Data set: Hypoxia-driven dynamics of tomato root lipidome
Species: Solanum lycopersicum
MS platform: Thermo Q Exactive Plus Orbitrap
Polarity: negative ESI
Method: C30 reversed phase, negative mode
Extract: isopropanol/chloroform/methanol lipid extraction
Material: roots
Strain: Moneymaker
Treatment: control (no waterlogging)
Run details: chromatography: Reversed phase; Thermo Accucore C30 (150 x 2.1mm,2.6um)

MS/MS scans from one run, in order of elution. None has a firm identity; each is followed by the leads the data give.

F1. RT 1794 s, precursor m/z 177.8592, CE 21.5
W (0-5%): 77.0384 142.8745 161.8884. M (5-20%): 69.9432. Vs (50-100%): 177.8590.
Likely inorganic or metal-containing ion. This scan alone may not settle the call. Confidence 0.78.

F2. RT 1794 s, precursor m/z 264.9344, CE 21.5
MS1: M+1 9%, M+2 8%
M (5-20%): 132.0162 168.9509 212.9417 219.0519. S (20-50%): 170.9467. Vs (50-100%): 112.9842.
Likely inorganic or metal-containing ion. Confidence 0.80.

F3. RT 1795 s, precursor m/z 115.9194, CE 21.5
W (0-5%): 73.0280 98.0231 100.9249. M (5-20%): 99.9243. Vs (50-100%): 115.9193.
Likely inorganic or metal-containing ion. This scan alone may not settle the call. Confidence 0.78.

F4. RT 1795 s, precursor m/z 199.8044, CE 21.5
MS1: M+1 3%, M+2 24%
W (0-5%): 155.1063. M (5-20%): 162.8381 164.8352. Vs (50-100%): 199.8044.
Likely inorganic or metal-containing ion. This scan alone may not settle the call. Confidence 0.78.

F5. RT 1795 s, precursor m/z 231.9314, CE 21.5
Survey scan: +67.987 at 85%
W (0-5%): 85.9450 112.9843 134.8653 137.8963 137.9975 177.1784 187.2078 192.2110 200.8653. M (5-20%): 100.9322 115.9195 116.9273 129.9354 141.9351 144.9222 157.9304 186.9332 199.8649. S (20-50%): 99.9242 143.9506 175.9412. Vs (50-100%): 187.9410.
Likely inorganic or metal-containing ion. Confidence 0.80.

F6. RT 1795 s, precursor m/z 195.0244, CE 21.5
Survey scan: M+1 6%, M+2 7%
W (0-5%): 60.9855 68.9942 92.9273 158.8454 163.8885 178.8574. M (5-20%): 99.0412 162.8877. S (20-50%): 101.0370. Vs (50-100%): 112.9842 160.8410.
Likely inorganic or metal-containing ion. Confidence 0.80.

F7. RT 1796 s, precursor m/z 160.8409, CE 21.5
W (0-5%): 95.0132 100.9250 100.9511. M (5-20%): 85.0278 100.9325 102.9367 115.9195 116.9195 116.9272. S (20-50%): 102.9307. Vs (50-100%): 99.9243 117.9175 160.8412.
Likely inorganic or metal-containing ion. Confidence 0.80. The spectrum may be mixed.

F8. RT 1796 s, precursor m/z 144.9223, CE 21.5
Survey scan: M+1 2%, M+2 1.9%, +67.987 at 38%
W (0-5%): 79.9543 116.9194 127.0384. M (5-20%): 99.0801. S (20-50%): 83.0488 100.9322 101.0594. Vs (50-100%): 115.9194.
Likely inorganic or metal-containing ion. Confidence 0.80.

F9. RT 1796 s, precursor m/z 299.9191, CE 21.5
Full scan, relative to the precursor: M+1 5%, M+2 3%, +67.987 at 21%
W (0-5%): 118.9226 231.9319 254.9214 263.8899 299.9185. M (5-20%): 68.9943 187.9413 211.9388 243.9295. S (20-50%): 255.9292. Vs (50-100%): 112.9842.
Likely inorganic or metal-containing ion. Confidence 0.80.

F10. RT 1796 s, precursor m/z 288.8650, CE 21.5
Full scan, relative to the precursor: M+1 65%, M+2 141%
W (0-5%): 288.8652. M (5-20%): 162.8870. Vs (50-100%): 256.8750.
Likely inorganic or metal-containing ion. This scan alone may not settle the call. Confidence 0.78.

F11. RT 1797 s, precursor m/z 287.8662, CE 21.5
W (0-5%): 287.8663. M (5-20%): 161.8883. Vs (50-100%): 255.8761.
Likely inorganic or metal-containing ion. This scan alone may not settle the call. Confidence 0.78.

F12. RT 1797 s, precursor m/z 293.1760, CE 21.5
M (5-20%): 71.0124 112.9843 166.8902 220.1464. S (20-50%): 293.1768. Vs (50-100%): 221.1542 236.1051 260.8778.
Likely formula C17H26O4 ([M-H]-, ion C17H25O4-). This scan alone may not settle the call. Confidence 0.86. The spectrum may be mixed.
Annotated peaks: 293.1768: C17H25O4- precursor | 236.1051: C13H16O4-• | 221.1542: C14H21O2- loss of C3H4O2

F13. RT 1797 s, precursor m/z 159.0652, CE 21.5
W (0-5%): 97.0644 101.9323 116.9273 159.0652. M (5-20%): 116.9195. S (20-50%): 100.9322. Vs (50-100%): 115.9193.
Likely inorganic or metal-containing ion. Confidence 0.80. The spectrum may be mixed.

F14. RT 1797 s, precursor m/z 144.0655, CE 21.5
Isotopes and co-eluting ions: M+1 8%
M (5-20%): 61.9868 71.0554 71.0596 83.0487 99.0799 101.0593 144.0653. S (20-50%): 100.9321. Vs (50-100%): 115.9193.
Likely inorganic or metal-containing ion. Confidence 0.80.

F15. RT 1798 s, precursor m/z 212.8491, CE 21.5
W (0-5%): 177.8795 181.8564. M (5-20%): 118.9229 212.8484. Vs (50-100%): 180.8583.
Likely inorganic or metal-containing ion. Confidence 0.80.
